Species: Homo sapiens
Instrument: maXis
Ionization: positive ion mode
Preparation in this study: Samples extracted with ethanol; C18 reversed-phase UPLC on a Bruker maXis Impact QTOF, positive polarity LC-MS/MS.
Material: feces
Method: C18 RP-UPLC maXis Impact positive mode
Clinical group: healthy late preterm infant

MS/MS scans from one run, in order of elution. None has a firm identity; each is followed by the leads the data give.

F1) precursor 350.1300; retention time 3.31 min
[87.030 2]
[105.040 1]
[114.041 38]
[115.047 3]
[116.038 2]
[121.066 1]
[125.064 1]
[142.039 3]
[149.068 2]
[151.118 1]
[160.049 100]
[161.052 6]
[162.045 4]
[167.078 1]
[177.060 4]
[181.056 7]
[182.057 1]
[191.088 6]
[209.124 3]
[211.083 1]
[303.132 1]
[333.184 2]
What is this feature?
Unknown.

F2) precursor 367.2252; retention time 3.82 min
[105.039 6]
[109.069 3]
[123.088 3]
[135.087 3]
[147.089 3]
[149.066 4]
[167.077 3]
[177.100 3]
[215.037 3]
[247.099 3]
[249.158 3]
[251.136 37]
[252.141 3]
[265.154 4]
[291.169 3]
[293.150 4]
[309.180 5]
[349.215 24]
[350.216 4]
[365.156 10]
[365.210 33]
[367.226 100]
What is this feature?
Mass differences fit H2O to 349.215.

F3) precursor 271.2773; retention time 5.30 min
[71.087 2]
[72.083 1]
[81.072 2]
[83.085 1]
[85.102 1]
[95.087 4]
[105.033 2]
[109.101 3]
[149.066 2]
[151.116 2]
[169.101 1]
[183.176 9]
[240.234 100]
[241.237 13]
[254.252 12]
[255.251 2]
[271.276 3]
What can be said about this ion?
[M+H]+ of C16H34N2O; a weak lead is putrescine-C12:0, CCCCCCCCCCCC(=O)NCCCCN or something close to it.
Fragment ions: 271.276 C16H35N2O+ precursor; 240.234 C15H30NO+ loss of CH5N; 183.176 C12H23O+ loss of C4H12N2

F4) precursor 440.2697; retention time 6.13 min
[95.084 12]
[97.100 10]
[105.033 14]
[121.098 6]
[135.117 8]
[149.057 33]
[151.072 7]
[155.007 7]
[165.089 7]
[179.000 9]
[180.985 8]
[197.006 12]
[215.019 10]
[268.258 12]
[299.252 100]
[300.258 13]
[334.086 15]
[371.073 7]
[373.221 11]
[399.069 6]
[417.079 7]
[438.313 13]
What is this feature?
Mass differences fit C2H8NO4P to 299.252. Small ions: 97.100 C7H13+.

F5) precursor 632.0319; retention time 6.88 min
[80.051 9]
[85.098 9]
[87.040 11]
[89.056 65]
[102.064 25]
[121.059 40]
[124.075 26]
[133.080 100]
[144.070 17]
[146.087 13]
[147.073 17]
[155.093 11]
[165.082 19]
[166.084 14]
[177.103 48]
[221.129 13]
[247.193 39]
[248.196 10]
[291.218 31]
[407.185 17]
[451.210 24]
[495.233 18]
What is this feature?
Small ions: 80.051 C5H6N+.

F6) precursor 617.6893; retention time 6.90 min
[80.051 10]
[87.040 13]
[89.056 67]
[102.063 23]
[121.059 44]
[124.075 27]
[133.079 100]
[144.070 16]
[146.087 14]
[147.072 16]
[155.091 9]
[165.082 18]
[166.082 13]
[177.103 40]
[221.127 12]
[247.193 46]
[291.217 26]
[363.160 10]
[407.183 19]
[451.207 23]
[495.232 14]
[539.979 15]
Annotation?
Small ions: 80.051 C5H6N+.

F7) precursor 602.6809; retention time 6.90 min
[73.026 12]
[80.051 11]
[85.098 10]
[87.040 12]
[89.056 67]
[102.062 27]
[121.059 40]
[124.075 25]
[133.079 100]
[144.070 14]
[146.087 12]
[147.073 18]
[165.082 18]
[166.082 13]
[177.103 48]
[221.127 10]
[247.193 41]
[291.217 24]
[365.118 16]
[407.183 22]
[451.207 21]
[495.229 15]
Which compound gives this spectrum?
Small ions: 80.051 C5H6N+.
